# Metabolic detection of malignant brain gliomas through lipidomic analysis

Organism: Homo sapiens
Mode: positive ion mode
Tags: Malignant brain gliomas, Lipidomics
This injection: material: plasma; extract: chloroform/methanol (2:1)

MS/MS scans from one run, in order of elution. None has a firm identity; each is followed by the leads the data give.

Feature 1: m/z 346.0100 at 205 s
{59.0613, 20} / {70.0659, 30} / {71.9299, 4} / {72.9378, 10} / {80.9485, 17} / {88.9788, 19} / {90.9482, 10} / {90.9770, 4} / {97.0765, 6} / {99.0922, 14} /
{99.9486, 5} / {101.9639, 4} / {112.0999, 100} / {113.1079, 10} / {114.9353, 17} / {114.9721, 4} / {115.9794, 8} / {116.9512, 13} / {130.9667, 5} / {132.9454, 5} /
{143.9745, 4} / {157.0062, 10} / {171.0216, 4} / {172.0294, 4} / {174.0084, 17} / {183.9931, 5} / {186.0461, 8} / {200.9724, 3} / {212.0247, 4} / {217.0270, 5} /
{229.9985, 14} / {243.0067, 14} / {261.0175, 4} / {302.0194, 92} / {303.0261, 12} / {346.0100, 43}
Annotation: Reads as iron adduct ion (FeC10H14N2O8+). Confidence 0.56.

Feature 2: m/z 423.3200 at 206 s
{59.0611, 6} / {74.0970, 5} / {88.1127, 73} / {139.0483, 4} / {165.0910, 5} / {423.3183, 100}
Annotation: Ranked ion formulas (unconfirmed): C24H43N2O4+ 0.31. Small ions: 88.1127 C5H14N+, 74.0970 C4H12N+, 59.0611 C2H7N2+.

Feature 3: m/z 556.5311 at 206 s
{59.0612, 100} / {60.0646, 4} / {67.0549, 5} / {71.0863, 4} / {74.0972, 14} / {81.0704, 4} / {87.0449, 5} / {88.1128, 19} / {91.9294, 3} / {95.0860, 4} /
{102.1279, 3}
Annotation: Small ions: 88.1128 C5H14N+, 74.0972 C4H12N+, 59.0612 C2H7N2+.

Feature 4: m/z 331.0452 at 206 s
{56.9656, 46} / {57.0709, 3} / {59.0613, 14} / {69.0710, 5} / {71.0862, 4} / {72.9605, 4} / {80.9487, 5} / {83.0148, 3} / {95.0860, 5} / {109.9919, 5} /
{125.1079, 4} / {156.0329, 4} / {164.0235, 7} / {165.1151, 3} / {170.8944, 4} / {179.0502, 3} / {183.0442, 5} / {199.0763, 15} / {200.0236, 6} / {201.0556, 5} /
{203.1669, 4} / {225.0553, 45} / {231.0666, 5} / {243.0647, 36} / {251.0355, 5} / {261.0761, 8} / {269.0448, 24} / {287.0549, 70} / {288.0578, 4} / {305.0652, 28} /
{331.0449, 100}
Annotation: Small ions: 125.1079 C7H13N2+, 95.0860 C7H11+, 71.0862 C5H11+, 69.0710 C5H9+, 59.0613 C2H7N2+.

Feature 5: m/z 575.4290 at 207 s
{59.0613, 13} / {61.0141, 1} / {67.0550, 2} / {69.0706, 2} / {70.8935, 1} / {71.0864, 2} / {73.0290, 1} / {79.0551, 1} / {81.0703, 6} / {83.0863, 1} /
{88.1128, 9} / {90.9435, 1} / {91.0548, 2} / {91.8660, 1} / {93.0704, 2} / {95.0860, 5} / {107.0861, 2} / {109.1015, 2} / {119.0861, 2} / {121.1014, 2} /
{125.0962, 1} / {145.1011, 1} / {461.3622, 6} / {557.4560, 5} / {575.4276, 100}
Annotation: Small ions: 145.1011 C11H13+, 121.1014 C9H13+, 119.0861 C9H11+, 109.1015 C8H13+, 107.0861 C8H11+, 95.0860 C7H11+, 93.0704 C7H9+, 91.0548 C7H7+, 88.1128 C5H14N+, 83.0863 C6H11+, 81.0703 C6H9+, 79.0551 C6H7+, 73.0290 C3H5O2+, 71.0864 C5H11+, 69.0706 C5H9+, 67.0550 C5H7+, 59.0613 C2H7N2+.

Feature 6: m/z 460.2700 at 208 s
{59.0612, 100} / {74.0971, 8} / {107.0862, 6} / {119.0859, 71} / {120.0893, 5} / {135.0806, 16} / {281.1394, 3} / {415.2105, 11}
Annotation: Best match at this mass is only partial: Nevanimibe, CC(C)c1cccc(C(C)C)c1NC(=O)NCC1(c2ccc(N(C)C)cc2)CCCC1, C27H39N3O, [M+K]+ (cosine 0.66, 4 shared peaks). Small ions: 119.0859 C9H11+, 107.0862 C8H11+, 74.0971 C4H12N+, 59.0612 C2H7N2+.

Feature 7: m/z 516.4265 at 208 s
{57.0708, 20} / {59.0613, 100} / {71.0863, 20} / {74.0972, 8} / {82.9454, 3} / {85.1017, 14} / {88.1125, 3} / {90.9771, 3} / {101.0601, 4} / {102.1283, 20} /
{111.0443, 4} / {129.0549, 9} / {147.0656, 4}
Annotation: The ion is C29H58NO6+. This scan alone may not settle the call. Some main peaks are unassigned, so the spectrum may be mixed.

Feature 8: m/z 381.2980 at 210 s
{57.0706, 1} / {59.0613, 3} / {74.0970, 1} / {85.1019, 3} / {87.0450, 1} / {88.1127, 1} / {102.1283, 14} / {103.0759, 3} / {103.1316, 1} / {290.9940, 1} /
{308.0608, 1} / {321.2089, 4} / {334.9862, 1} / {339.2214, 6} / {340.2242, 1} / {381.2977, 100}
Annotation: The ion is C21H42NaO4+. This ion alone may not settle the call.

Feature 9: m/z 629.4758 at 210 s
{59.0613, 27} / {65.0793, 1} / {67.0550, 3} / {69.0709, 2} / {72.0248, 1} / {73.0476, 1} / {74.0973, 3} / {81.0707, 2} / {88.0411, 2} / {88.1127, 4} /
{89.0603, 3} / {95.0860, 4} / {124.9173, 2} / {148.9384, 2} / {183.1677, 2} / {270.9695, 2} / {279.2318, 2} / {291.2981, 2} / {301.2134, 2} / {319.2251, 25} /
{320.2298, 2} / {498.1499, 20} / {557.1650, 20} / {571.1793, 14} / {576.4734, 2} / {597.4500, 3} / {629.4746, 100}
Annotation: Best ion formula, uncertain: C37H66NaO6+. The call may need more than this one scan.

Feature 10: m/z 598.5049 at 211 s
{57.0707, 6} [C4H9+] / {59.0612, 87} / {67.0550, 13} [C5H7+] / {69.0707, 14} [C5H9+] / {71.0863, 6} [C5H11+] / {73.0291, 6} [C3H5O2+] / {74.0972, 11} / {81.0706, 18} [C6H9+] / {83.0500, 6} [C5H7O+] / {83.0862, 13} [C6H11+] /
{88.1127, 77} / {93.0706, 10} [C7H9+] / {95.0860, 16} [C7H11+] / {97.1017, 12} [C7H13+] / {102.1284, 15} / {107.0862, 6} [C8H11+] / {109.1014, 6} [C8H13+] / {111.0446, 28} [C6H7O2+] / {115.0757, 12} [C6H11O2+] / {119.0860, 6} [C9H11+] /
{121.1015, 6} [C9H13+] / {129.0548, 16} [C6H9O3+] / {143.0702, 12} [C7H11O3+] / {147.1172, 6} [C11H15+] / {161.0807, 6} [C7H13O4+] / {219.1737, 6} / {343.2641, 6} / {391.3583, 19} [C26H47O2+] / {393.2980, 22} / {485.3976, 5} /
{503.4088, 6} [C32H55O4+ (loss of C3H13NO2)] / {517.4233, 37} / {521.4231, 12} [C32H57O5+ (loss of C3H11NO)] / {535.4361, 100} [C33H59O5+ (loss of C2H9NO)] / {536.4428, 21} [C33H60O5+•] / {553.4432, 5}
Annotation: Best ion formula, uncertain: C35H68NO6+. Confidence 0.50.

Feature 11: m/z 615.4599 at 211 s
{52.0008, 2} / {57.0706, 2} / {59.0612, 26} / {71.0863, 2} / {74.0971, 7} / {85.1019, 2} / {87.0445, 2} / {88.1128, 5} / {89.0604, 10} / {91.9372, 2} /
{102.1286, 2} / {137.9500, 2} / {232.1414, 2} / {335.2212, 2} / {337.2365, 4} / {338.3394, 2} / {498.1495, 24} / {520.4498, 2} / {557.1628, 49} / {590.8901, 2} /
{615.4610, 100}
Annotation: Best ion formula, uncertain: C36H64NaO6+. This scan alone may not settle the call.

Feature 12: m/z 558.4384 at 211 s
{57.0707, 5} [C4H9+] / {59.0612, 11} / {70.0660, 11} / {71.0863, 4} [C5H11+] / {74.0973, 5} / {88.0764, 23} / {88.1127, 12} / {102.0919, 15} / {256.2635, 100} [C16H34NO+] / {257.2667, 10} /
{558.4377, 97} [precursor]
Annotation: Best ion formula, uncertain: C31H60NO7+. Likely class: Glycerolipids. This scan alone may not settle the call. Confidence 0.88.

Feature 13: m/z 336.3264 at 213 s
{55.0550, 11} [C4H7+] / {57.0707, 9} [C4H9+] / {59.0613, 100} / {67.0550, 20} [C5H7+] / {69.0706, 35} [C5H9+] / {71.0863, 4} [C5H11+] / {79.0549, 4} [C6H7+] / {80.9485, 4} / {81.0705, 37} [C6H9+] / {83.0863, 36} [C6H11+] /
{93.0704, 10} [C7H9+] / {95.0861, 47} [C7H11+] / {97.0656, 3} / {97.1017, 22} [C7H13+] / {100.0764, 10} [C5H10NO+] / {103.0762, 3} / {105.0701, 4} / {107.0861, 7} [C8H11+] / {109.1017, 24} [C8H13+] / {111.0811, 3} /
{111.1171, 9} [C8H15+] / {114.0914, 3} / {119.0860, 4} / {121.1019, 13} [C9H13+] / {123.1170, 15} [C9H15+] / {133.1017, 8} [C10H13+] / {135.1174, 10} [C10H15+] / {137.1332, 8} [C10H17+] / {147.1168, 8} [C11H15+] / {149.1324, 4} /
{301.2888, 17} [C22H37+ (loss of H2O + NH3)] / {319.2996, 47} [C22H39O+ (loss of NH3)] / {320.3021, 8} / {336.3261, 41} [precursor]
Annotation: The ion is C22H42NO+. This scan alone may not settle the call. Confidence 0.95.

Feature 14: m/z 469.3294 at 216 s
{57.0707, 11} [C4H9+] / {59.0612, 21} / {71.0862, 11} [C5H11+] / {74.0972, 4} / {76.0291, 2} / {80.9485, 3} / {80.9732, 2} / {85.1018, 11} [C6H13+] / {88.1127, 4} / {95.0858, 4} [C7H11+] /
{101.0603, 10} [C5H9O2+] / {109.0649, 2} [C7H9O+] / {111.0443, 3} [C6H7O2+] / {128.9541, 3} / {129.0552, 6} [C6H9O3+] / {140.1116, 3} / {147.0655, 3} [C6H11O4+] / {163.1107, 2} [C9H16NaO+] / {168.1031, 3} / {172.1202, 3} /
{191.9978, 2} / {225.1396, 3} / {269.2112, 2} / {329.1697, 3} / {469.3283, 100} [precursor]
Annotation: Best ion formula, uncertain: C28H46NaO4+. This ion alone may not settle the call. Confidence 0.73.

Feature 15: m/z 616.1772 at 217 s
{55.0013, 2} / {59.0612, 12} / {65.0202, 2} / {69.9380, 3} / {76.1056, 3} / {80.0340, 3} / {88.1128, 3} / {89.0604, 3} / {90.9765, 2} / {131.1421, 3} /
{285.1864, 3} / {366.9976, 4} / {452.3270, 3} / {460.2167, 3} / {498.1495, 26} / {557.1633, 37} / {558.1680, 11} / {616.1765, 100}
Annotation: Small ions: 89.0604 C4H9O2+, 88.1128 C5H14N+, 59.0612 C2H7N2+.

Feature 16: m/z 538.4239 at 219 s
{59.0612, 19} / {60.0815, 6} [C3H10N+] / {73.0291, 4} / {74.0970, 4} / {86.0971, 18} [C5H12N+] / {104.1075, 100} [C5H14NO+] / {124.9998, 10} [C2H6O4P+] / {184.0736, 18} [C5H15NO4P+] / {538.4233, 41} [precursor]
Annotation: C28H61NO6P+; most likely C28H60NO6P as [M+H]+. No structure assigned. Likely class: Glycerophospholipids. Confidence 0.86.
